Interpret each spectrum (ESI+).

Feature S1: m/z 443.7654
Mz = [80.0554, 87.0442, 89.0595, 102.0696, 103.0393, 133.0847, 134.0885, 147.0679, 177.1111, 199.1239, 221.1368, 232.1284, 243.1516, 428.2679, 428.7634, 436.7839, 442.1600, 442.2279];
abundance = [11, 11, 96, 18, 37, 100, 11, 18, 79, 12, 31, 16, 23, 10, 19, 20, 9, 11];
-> Fragments with one fitting formula: 89.0595 C4H9O2+, 87.0442 C4H7O2+. No formula scored well. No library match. Retention time: 200 s.

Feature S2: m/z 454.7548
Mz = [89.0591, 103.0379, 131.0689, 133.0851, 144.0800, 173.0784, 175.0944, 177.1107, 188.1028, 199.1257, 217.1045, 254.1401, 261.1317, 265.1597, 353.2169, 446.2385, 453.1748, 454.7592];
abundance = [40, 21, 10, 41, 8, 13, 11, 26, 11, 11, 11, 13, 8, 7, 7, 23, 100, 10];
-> Fragments with one fitting formula: 144.0800 C10H10N+, 103.0379 C4H7O3+, 89.0591 C4H9O2+. No formula scored well. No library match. Retention time: 200 s.

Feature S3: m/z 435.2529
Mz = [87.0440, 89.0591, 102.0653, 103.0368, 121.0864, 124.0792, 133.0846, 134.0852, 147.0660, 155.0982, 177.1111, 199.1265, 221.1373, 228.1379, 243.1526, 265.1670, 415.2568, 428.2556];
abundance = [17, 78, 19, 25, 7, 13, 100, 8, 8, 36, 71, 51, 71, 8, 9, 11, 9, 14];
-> Fragments with one fitting formula: 89.0591 C4H9O2+, 87.0440 C4H7O2+. No formula scored well. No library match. Retention time: 200 s.

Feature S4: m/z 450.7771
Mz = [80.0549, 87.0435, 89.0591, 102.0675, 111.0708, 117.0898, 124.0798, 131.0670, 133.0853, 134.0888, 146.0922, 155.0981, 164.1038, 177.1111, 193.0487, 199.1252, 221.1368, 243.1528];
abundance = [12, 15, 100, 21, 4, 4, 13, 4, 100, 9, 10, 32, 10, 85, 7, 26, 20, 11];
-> Fragments with one fitting formula: 89.0591 C4H9O2+, 87.0435 C4H7O2+. No formula scored well. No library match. Retention time: 201 s.

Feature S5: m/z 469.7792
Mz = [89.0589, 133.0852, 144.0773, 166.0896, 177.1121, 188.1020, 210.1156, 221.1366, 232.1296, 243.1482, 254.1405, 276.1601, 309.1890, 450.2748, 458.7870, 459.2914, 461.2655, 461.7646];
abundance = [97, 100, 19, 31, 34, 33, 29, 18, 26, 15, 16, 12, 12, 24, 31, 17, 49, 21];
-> Fragments with one fitting formula: 89.0589 C4H9O2+. No formula scored well. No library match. Retention time: 202 s.

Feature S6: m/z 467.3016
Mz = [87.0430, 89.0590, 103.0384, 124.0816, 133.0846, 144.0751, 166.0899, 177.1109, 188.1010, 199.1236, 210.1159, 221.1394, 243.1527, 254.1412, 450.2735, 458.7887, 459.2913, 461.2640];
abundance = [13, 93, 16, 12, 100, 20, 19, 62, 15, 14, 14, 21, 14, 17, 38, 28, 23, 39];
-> Best ion formula, uncertain: C26H43O7+. A better scan would help confirm this. Retention time: 202 s.

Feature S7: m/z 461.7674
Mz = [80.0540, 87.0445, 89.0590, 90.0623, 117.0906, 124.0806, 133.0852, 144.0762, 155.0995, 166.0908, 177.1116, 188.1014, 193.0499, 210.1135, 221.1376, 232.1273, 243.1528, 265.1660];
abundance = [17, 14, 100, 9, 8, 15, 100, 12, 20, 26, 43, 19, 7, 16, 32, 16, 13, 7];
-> Fragments with one fitting formula: 89.0590 C4H9O2+, 87.0445 C4H7O2+. No formula scored well. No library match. Retention time: 202 s.

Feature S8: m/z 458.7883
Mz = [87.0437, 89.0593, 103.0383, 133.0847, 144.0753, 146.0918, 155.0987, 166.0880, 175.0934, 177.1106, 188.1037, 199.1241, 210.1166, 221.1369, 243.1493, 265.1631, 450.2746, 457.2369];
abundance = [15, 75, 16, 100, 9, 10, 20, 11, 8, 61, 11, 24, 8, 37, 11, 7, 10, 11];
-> Fragments with one fitting formula: 103.0383 C4H7O3+, 89.0593 C4H9O2+, 87.0437 C4H7O2+. No formula scored well. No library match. Retention time: 203 s.

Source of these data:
Organism or sample type: Homo sapiens
Acquired on: maXis impact HD
Study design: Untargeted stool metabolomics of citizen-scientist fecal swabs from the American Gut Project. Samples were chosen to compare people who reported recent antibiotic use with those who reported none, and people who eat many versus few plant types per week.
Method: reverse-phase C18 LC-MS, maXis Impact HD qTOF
Extract: 90% ethanol-water
Material: stool (fecal swab)
Project: American Gut Phase 1 - Metabolomics
Tags: human, stool, fecal, metabolome
MassIVE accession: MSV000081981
